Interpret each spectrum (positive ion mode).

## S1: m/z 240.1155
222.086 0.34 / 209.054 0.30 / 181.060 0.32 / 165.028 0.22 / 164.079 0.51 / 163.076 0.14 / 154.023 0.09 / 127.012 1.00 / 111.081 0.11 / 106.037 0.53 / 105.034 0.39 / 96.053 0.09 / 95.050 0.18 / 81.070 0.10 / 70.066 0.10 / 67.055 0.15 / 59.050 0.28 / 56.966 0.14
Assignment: Small ions: 81.070 C6H9+, 70.066 C4H8N+, 67.055 C5H7+, 59.050 C3H7O+. Elutes at 162 s.

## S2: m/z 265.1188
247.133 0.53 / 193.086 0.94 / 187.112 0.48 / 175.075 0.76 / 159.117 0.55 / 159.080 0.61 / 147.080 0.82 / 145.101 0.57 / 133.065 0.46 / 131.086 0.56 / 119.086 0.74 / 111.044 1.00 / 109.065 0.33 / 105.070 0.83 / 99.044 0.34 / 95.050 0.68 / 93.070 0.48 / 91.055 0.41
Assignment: [M+H]+ of C13H16N2O4, probably Phenylacetylglutamine, NC(=O)CCC(NC(=O)Cc1ccccc1)C(=O)O. Class: Carboxylic acids and derivatives. This scan alone may not settle the call. Elutes at 162 s.
Ranked candidates for C13H16N2O4 [M+H]+: Phenylacetylglutamine, NC(=O)CCC(NC(=O)Cc1ccccc1)C(=O)O, p=72% | not listed, p=28%

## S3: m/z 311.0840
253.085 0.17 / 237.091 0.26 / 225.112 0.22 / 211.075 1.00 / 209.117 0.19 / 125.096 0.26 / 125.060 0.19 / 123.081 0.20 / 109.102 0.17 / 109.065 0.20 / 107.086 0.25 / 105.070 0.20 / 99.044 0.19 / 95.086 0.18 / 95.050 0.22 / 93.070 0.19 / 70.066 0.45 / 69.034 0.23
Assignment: Small ions: 109.102 C8H13+, 107.086 C8H11+, 105.070 C8H9+, 95.086 C7H11+, 93.070 C7H9+, 70.066 C4H8N+, 69.034 C4H5O+. Possible markers: 70.066 (proline immonium). Elutes at 162 s.

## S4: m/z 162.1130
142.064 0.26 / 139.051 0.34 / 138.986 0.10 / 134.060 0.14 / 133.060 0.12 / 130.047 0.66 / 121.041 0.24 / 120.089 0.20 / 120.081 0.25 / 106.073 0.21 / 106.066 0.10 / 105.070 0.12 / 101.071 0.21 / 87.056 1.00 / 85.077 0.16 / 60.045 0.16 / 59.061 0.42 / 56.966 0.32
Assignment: Best ion formula, uncertain: C7H16NO3+. Some main peaks are unassigned, so the spectrum may be mixed. Elutes at 163 s.

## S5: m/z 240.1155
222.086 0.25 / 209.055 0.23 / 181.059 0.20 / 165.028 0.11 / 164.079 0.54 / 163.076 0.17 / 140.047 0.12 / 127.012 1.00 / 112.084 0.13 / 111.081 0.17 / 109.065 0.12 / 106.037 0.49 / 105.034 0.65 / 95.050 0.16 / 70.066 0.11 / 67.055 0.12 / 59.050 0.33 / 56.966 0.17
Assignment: Small ions: 70.066 C4H8N+, 67.055 C5H7+, 59.050 C3H7O+. Elutes at 163 s.

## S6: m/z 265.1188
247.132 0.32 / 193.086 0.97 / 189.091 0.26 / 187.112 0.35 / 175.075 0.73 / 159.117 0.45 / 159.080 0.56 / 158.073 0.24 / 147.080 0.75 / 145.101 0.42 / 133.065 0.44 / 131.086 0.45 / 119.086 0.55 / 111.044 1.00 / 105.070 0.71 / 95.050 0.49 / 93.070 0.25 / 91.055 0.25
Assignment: [M+H]+ of C13H16N2O4, probably Phenylacetylglutamine, NC(=O)CCC(NC(=O)Cc1ccccc1)C(=O)O. Class: Carboxylic acids and derivatives. This scan alone may not settle the call. Elutes at 163 s.
Ranked candidates for C13H16N2O4 [M+H]+: Phenylacetylglutamine, NC(=O)CCC(NC(=O)Cc1ccccc1)C(=O)O, p=72% | not listed, p=28%

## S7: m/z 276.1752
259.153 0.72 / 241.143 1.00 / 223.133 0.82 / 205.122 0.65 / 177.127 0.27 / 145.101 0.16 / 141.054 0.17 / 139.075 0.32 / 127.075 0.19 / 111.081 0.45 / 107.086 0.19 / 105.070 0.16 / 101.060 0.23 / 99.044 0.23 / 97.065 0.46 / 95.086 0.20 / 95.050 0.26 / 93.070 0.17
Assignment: Best ion formula, uncertain: C20H22N+. This spectrum alone may not be enough to confirm it. Some main peaks are unassigned, so the spectrum may be mixed. Elutes at 163 s.

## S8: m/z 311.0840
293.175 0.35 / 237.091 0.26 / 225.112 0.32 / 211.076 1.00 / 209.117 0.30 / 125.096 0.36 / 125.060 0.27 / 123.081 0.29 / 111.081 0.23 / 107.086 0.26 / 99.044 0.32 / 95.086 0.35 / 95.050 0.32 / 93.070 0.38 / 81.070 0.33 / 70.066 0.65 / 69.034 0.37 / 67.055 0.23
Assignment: Small ions: 107.086 C8H11+, 95.086 C7H11+, 93.070 C7H9+, 81.070 C6H9+, 70.066 C4H8N+, 69.034 C4H5O+, 67.055 C5H7+. Possible markers: 70.066 (proline immonium). Elutes at 163 s.

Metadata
Source given for the study: chemicals
Acquired on: Q Exactive Plus
Time: 10080 min
Material: cyclobenzaprine
Setting: Metal surface
Dose: 0.00005 uM
Title: Swabbing Project Massive Documents data
